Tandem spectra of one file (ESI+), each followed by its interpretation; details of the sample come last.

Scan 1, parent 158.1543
57.0707  4 (C4H9+ loss of C5H11NO), 58.0659  51 (C3H8N+ loss of C6H12O), 70.0658  4 (C4H8N+ loss of C5H12O), 85.0654  5 (C5H9O+ loss of C4H11N), 102.0918  7 (C5H12NO+ loss of C4H8), 112.0874  6, 123.1172  10 (C9H15+ loss of H2O + NH3), 125.0030  2, 148.9772  2, 158.1543  100 (C9H20NO+ precursor)
Identity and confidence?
[M+H]+ of C9H19NO, probably 2,2,6,6-Tetramethyl-4-piperidinol, CC1(C)CC(O)CC(C)(C)N1. Estimated probability 0.75. RT 1.1 min.
Candidates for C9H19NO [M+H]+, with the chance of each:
2,2,6,6-Tetramethyl-4-piperidinol, CC1(C)CC(O)CC(C)(C)N1 (75%)
other (25%)

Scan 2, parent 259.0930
62.9826  6, 84.0451  100 (C4H6NO+ loss of C6H9NO5), 102.0554  11 (C4H8NO2+ loss of C6H7NO4), 120.9116  5, 130.0503  35 (C5H8NO3+ loss of C5H7NO3), 148.0608  17 (C5H10NO4+ loss of C5H5NO2), 154.9696  24, 224.7627  10, 241.0825  7 (C10H13N2O5+ loss of H2O), 249.2107  4
What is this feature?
Tentatively Glu-glu, NC(CCC(=O)O)C(=O)NC(CCC(=O)O)C(=O)O or a related isomer (C10H16N2O7, [M+H-H2O]+). Estimated probability 0.52. RT 1.3 min.
Candidates, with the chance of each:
Glu-glu, NC(CCC(=O)O)C(=O)NC(CCC(=O)O)C(=O)O as [M+H-H2O]+ (52%)
PyroGlu-Glu, O=C(O)CCC(NC(=O)C1CCC(=O)N1)C(=O)O as [M+H]+ (17%)
.gamma.-Glutamyl-L-glutamic Acid, NC(CCC(=O)NC(CCC(=O)O)C(=O)O)C(=O)O as [M+H-H2O]+ (8%)
other (23%)

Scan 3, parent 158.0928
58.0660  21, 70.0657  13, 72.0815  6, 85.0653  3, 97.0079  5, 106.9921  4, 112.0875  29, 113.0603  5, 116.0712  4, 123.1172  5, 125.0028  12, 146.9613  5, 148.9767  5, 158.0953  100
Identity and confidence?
Mass differences fit CH2O2 to 112.0875. By mass alone: 116.0712 C5H10NO2+, 113.0603 C6H9O2+, 112.0875 C5H10N3+, 85.0653 C5H9O+, 72.0815 C4H10N+, 70.0657 C4H8N+. Possible markers: 70.0657 (proline immonium). No confident formula. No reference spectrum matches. RT 1.2 min.

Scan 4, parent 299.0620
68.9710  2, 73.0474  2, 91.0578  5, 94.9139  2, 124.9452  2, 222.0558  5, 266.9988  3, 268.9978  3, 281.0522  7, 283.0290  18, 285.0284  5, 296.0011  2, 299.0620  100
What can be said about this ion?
Reads as metal adduct ion. Estimated probability 0.52. RT 1.1 min.

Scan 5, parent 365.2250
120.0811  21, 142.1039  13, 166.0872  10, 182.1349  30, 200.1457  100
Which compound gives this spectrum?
By mass alone: 166.0872 C9H12NO2+, 120.0811 C8H10N+. Possible markers: 120.0811 (phenylalanine immonium). No confident formula. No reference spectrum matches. RT 1.4 min.

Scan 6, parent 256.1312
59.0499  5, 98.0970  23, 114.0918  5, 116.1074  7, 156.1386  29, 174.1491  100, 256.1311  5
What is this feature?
By mass alone: 174.1491 C9H20NO2+, 156.1386 C9H18NO+, 116.1074 C6H14NO+, 98.0970 C6H12N+. Formula candidates: C9H23NO5P+ 0.16. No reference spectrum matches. RT 1.2 min.

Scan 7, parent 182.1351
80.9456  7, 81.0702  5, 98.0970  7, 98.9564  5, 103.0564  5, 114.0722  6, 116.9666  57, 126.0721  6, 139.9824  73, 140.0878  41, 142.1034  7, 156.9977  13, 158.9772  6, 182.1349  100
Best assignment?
Mass differences fit C3H6 to 140.0878. No confident formula. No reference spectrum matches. RT 1.5 min.

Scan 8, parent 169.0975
70.0659  91 (C4H8N+ pyrrolinium (proline/pyrrolidine immonium)), 72.0451  11 (C3H6NO+ loss of C5H7NO), 98.0607  23 (C5H8NO+ loss of C3H5NO), 141.1023  10 (C7H13N2O+ loss of CO), 169.0976  100 (C8H13N2O2+ precursor)
What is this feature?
[M+H]+ of C8H12N2O2, probably Cyclo(-Ala-Pro), CC1N=C(O)C2CCCN2C1=O. Estimated probability 0.71. RT 1.6 min.
Candidates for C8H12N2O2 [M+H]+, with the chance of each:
Cyclo(-Ala-Pro), CC1N=C(O)C2CCCN2C1=O (71%)
other (29%)

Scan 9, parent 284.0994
152.0571  100 (C5H6N5O+ loss of C5H8O4), 164.9209  12, 219.1334  7, 269.9794  7
Identity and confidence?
C10H14N5O5+; most likely C10H13N5O5 as [M+H]+. No structure assigned. A better scan would help confirm this. Estimated probability 0.79. RT 1.2 min.
Candidates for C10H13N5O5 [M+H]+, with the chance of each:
Guanosine, Nc1nc2c(ncn2C2OC(CO)C(O)C2O)c(=O)[nH]1 (25%)
Crotonoside, Nc1nc(O)nc2c1ncn2C1OC(CO)C(O)C1O (3%)
other (72%)

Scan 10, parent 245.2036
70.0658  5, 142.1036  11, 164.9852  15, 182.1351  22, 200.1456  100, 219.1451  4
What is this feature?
Mass differences fit C2H7N to 200.1456. By mass alone: 70.0658 C4H8N+. No confident formula. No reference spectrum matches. RT 1.4 min.

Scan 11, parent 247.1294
72.0815  100 (C4H10N+ loss of C6H9NO5), 84.0451  43 (C4H6NO+ loss of C6H13NO4), 86.0972  6 (C5H12N+ loss of C5H7NO5), 88.0402  4 (C3H6NO2+ loss of C7H13NO3), 118.0868  48 (C5H12NO2+ loss of C5H7NO3), 124.0875  5, 130.0505  15 (C5H8NO3+ loss of C5H11NO2), 156.1026  8 (C8H14NO2+ loss of C2H5NO3), 166.9852  6, 184.0974  23 (C9H14NO3+ loss of CH5NO2), 219.2144  6, 219.2415  8, 230.1030  11 (C10H16NO5+ loss of NH3), 247.1301  6 (C10H19N2O5+ precursor)
Annotation?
Tentatively gamma-glutamylvaline, CC(C)C(NC(=O)CCC(N)C(=O)O)C(=O)O (C10H18N2O5, [M+H]+). Estimated probability 0.70. RT 1.4 min.
Candidates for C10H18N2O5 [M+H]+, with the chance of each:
gamma-glutamylvaline, CC(C)C(NC(=O)CCC(N)C(=O)O)C(=O)O (70%)
2-amino-5-[[(1S)-1-carboxybutyl]amino]-5-oxopentanoic acid, CCCC(NC(=O)CCC(N)C(=O)O)C(=O)O (4%)
other (26%)

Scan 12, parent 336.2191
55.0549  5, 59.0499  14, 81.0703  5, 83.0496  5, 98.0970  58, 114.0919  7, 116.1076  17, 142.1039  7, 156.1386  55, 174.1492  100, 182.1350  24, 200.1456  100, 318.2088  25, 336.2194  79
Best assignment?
Mass differences fit H2O to 318.2088. By mass alone: 174.1492 C9H20NO2+, 156.1386 C9H18NO+, 116.1076 C6H14NO+, 114.0919 C6H12NO+, 98.0970 C6H12N+, 81.0703 C6H9+, 55.0549 C4H7+. No confident formula. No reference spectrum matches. RT 1.1 min.

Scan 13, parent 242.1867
84.0811  21 (C5H10N+ loss of C7H14N2O2), 86.0969  13 (C5H12N+ loss of C7H12N2O2), 112.0761  9 (C6H10NO+ loss of C6H14N2O), 113.0348  8 (C4H5N2O2+ loss of C8H19N), 113.1068  5 (C6H13N2+ loss of C6H11NO2), 129.1023  7 (C6H13N2O+ loss of C6H11NO), 141.1023  23 (C7H13N2O+ loss of C5H11NO), 169.0968  6 (C8H13N2O2+ loss of C4H11N), 181.2115  5, 197.1644  25, 213.2630  5, 219.1580  27, 225.1601  100 (C12H21N2O2+ loss of NH3), 242.1867  41 (C12H24N3O2+ precursor)
What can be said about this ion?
C12H24N3O2+; most likely C12H23N3O2 as [M+H]+. No structure assigned. Estimated probability 0.72. RT 1.3 min.
Candidates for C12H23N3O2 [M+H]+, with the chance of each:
3-(4-aminobutyl)-6-(2-methylpropyl)piperazine-2,5-dione, CC(C)CC1NC(=O)C(CCCCN)NC1=O (40%)
3-(4-aminobutyl)-6-[(2S)-butan-2-yl]piperazine-2,5-dione, CCC(C)C1NC(=O)C(CCCCN)NC1=O (in silico) (10%)
other (50%)

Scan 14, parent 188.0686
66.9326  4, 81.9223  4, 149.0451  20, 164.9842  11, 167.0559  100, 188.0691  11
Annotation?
Reads as siloxane background ion. Estimated probability 0.95. RT 1.4 min.

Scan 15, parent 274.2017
58.0659  82 (C3H8N+), 71.0500  7 (C4H7O+), 83.0498  5 (C5H7O+ loss of C9H21NO3), 98.0970  100 (C6H12N+ loss of C8H16O4), 101.0605  5 (C5H9O2+ loss of C9H19NO2), 102.0918  5 (C5H12NO+ loss of C9H16O3), 161.0811  54 (C7H13O4+ loss of C7H15N), 274.2016  35 (C14H28NO4+ precursor)
What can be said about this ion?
Ion formula probably C14H28NO4+. Estimated probability 0.73. RT 1.2 min.

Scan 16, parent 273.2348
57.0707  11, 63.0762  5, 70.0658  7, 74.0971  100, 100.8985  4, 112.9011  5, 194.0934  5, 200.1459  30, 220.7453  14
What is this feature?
By mass alone: 74.0971 C4H12N+, 70.0658 C4H8N+. No confident formula. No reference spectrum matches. RT 1.7 min.

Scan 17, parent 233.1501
56.0504  7 (C3H6N+ loss of C7H15NO4), 72.0814  7 (C4H10N+ loss of C6H11NO4), 74.0608  100 (C3H8NO+ loss of C7H13NO3), 86.0972  25 (C5H12N+ loss of C5H9NO4), 132.1025  17 (C6H14NO2+ loss of C4H7NO2), 187.1438  8 (C9H19N2O2+ loss of CH2O2), 194.9430  11, 220.9581  7, 233.1511  4 (C10H21N2O4+ precursor)
Identity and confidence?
C10H21N2O4+; most likely C10H20N2O4 as [M+H]+. No structure assigned. Estimated probability 0.97. RT 1.4 min.
Candidates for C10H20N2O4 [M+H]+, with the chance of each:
Threonylleucine, CC(C)CC(NC(=O)C(N)C(C)O)C(=O)O (30%)
Thr-Ile, CCC(C)C(NC(=O)C(N)C(C)O)C(=O)O (10%)
other (60%)

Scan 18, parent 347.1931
69.0707  6 (C5H9+), 84.0452  5 (C4H6NO+), 86.0971  100 (C5H12N+), 106.0509  5 (C3H8NO3+), 130.0501  9 (C5H8NO3+), 131.1180  19 (C6H15N2O+), 147.0766  11 (C5H11N2O3+), 156.1383  5 (C9H18NO+ loss of C5H9N3O5), 199.0719  5 (C8H11N2O4+ loss of C6H16N2O2), 216.0979  15 (C8H14N3O4+ loss of C6H13NO2), 217.0820  15 (C8H13N2O5+ loss of C6H14N2O), 224.7522  6, 225.1235  4 (C11H17N2O3+ loss of C3H10N2O3), 234.1083  12 (C8H16N3O5+ loss of C6H11NO)
What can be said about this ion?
Tentatively Ile-Gln-Ser, CCC(C)C(N)C(=O)NC(CCC(N)=O)C(=O)NC(CO)C(=O)O or a related isomer (C14H26N4O6, [M+H]+). Likely class: Polypeptides. Estimated probability 0.51. RT 1.2 min.
Candidates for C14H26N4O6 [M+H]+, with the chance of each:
Ile-Gln-Ser, CCC(C)C(N)C(=O)NC(CCC(N)=O)C(=O)NC(CO)C(=O)O (20%)
Leu-Gln-Ser, CC(C)CC(N)C(=O)NC(CCC(N)=O)C(=O)NC(CO)C(=O)O (12%)
other (68%)

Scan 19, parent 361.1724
72.0815  100 (C4H10N+), 84.0812  7 (C5H10N+), 86.0969  12 (C5H12N+), 87.0555  8 (C3H7N2O+), 129.1019  6 (C6H13N2O+), 133.0608  11 (C4H9N2O3+), 148.0600  10, 169.0966  9, 197.0914  7, 203.0647  9, 228.0493  9, 244.0930  6 (C9H14N3O5+ loss of C5H11NO2), 245.0762  15, 262.1024  9
Best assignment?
Tentatively Val-Asn-Glu, CC(C)C(N)C(=O)NC(CC(N)=O)C(=O)NC(CCC(=O)O)C(=O)O or a related isomer (C14H24N4O7, [M+H]+). Estimated probability 0.57. RT 1.2 min.
Candidates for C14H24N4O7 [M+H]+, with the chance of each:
Val-Asn-Glu, CC(C)C(N)C(=O)NC(CC(N)=O)C(=O)NC(CCC(=O)O)C(=O)O (57%)
other (43%)

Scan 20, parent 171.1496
55.0551  17 (C4H7+ loss of C5H12N2O), 72.0451  93 (C3H6NO+ loss of C6H13N), 83.0862  21 (C6H11+ loss of C3H8N2O), 86.0971  4 (C5H12N+ loss of C4H7NO), 89.0716  100 (C3H9N2O+ loss of C6H10), 171.1496  86 (C9H19N2O+ precursor)
Identity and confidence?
C9H19N2O+; most likely C9H18N2O as [M+H]+. No structure assigned. Estimated probability 0.90. RT 1.3 min.
Candidates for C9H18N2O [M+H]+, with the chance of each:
3-Cyclohexyl-1,1-dimethylurea, CN(C)C(=O)NC1CCCCC1 (28%)
other (72%)

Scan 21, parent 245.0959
70.0658  5 (C4H8N+ loss of C6H9NO3S), 125.0711  8 (C6H9N2O+ loss of C4H8O2S), 164.9848  14, 181.0976  100 (C9H13N2O2+ loss of CH4OS), 200.1457  20
Annotation?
Tentatively Cyclo(L-Pro-OMet), C[S+]([O-])CCC1NC(=O)C2CCCN2C1=O or a related isomer (C10H16N2O3S, [M+H]+). Estimated probability 0.62. RT 1.5 min.
Candidates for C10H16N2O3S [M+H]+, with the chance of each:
Cyclo(L-Pro-OMet), C[S+]([O-])CCC1NC(=O)C2CCCN2C1=O (62%)
other (38%)

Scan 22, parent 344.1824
70.0659  100 (C4H8N+), 183.1129  8 (C9H15N2O2+ loss of C6H11NO4), 199.1084  21 (C9H15N2O3+ loss of C6H11NO3), 227.1026  12 (C10H15N2O4+ loss of C5H11NO2), 229.1187  9 (C10H17N2O4+ loss of C5H9NO2)
What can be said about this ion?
[M+H]+ of C15H25N3O6; probably Pro-Glu-Val, CC(C)C(NC(=O)C(CCC(=O)O)NC(=O)C1CCCN1)C(=O)O or a near isomer. Estimated probability 0.77. RT 1.4 min.
Candidates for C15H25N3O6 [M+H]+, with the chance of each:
Pro-Glu-Val, CC(C)C(NC(=O)C(CCC(=O)O)NC(=O)C1CCCN1)C(=O)O (77%)
other (23%)

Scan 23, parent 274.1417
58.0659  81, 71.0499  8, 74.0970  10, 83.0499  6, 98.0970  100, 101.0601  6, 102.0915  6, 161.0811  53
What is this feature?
By mass alone: 161.0811 C7H13O4+, 102.0915 C5H12NO+, 101.0601 C5H9O2+, 98.0970 C6H12N+, 83.0499 C5H7O+, 74.0970 C4H12N+. No confident formula. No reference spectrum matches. RT 1.2 min.

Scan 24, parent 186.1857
57.0707  3 (C4H9+ loss of C7H15NO), 74.0607  3 (C3H8NO+ loss of C8H16), 82.0661  5 (C5H8N+ loss of C6H16O), 84.0450  3, 84.0815  3 (C5H10N+ loss of C6H14O), 85.0654  6 (C5H9O+ loss of C6H15N), 86.0971  40 (C5H12N+ loss of C6H12O), 87.0445  5, 95.0861  4 (C7H11+ loss of C4H13NO), 123.1173  4 (C9H15+ loss of C2H9NO), 128.0709  16, 128.1076  3 (C7H14NO+ loss of C4H10), 130.1230  8 (C7H16NO+ loss of C4H8), 186.1855  100 (C11H24NO+ precursor)
Which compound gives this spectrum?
C11H24NO+; most likely C11H23NO as [M+H]+. No structure assigned. Estimated probability 0.83. RT 1.2 min.
Candidates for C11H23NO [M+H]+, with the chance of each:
1-ethyl-2,2,6,6-tetramethylpiperidin-4-ol, CCN1C(C)(C)CC(O)CC1(C)C (46%)
other (54%)

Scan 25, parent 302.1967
62.0608  8 (C2H8NO+), 81.0706  10 (C6H9+), 84.0815  4 (C5H10N+), 102.0919  100 (C5H12NO+), 123.1172  28 (C9H15+ loss of C6H13NO5), 128.1073  4 (C7H14NO+ loss of C8H14O4), 302.1965  23 (C15H28NO5+ precursor)
What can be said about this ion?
Tentatively CC1(C)CC(OC(=O)CCC(=O)O)CC(C)(C)N1CCO (C15H27NO5, [M+H]+). Estimated probability 0.65. RT 1.5 min.
Candidates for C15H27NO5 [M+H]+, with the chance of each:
CC1(C)CC(OC(=O)CCC(=O)O)CC(C)(C)N1CCO (65%)
CC1(C)CC(O)CC(C)(C)N1CCOC(=O)CCC(=O)O (5%)
CCON1C(C)(C)CC(OC(=O)CCC(=O)O)CC1(C)C (4%)
CC(O)N1C(C)(C)CC(OC(=O)CCC(=O)O)CC1(C)C (3%)
other (23%)

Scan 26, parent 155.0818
55.9351  7, 70.0659  26 (C4H8N+ loss of C3H3NO2), 72.9376  2, 80.9458  3, 82.0659  8 (C5H8N+ loss of C2H3NO2), 99.0921  5 (C5H11N2+ loss of C2O2), 109.1017  2, 116.9667  10, 127.0869  19 (C6H11N2O+ loss of CO), 128.9512  4, 130.9823  2, 142.9822  5, 146.9612  4, 155.0818  100 (C7H11N2O2+ precursor)
Identity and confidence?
[M+H]+ of C7H10N2O2; probably Cyclo-prolylglycine, O=C1NCC(=O)N2CCCC12 or a near isomer. A better scan would help confirm this. Estimated probability 0.75. RT 1.3 min.
Candidates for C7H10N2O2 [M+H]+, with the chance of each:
Cyclo-prolylglycine, O=C1NCC(=O)N2CCCC12 (75%)
3-propylidenepiperazine-2,5-dione, CCC=C1NC(=O)CNC1=O (4%)
other (21%)

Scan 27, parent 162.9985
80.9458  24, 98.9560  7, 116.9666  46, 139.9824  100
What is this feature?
Reads as inorganic or metal-containing ion. Estimated probability 0.80. RT 1.6 min.

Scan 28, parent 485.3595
84.0813  6 (C5H10N+ tetrahydropyridinium (piperidine type)), 102.0919  100 (C5H12NO+), 123.1171  10 (C9H15+), 128.1073  6 (C7H14NO+), 184.1700  4 (C11H22NO+), 302.1970  11 (C15H28NO5+ loss of C11H21NO), 485.3592  29 (C26H49N2O6+ precursor)
What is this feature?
[M+H]+ of C26H48N2O6, probably CC1(C)CC(OC(=O)CCC(=O)OC2CC(C)(C)N(CCO)C(C)(C)C2)CC(C)(C)N1CCO. Estimated probability 0.72. RT 1.6 min.
Candidates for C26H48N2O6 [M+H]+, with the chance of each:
CC1(C)CC(OC(=O)CCC(=O)OC2CC(C)(C)N(CCO)C(C)(C)C2)CC(C)(C)N1CCO (72%)
CCON1C(C)(C)CC(OC(=O)CCC(=O)OC2CC(C)(C)N(OCC)C(C)(C)C2)CC1(C)C (4%)
other (24%)

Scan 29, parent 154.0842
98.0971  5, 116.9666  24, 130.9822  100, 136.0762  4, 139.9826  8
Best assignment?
Ion formula C6H13NNaO2+; adduct and structure open. This ion alone may not settle the call. Much of the strong signal is not assigned to this ion. RT 1.2 min.

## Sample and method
MS platform: Q Exactive HF
Sample: extract: 80% methanol; medium: BG11; run type: medium control; treatment: CutA protein flow injection
Dataset: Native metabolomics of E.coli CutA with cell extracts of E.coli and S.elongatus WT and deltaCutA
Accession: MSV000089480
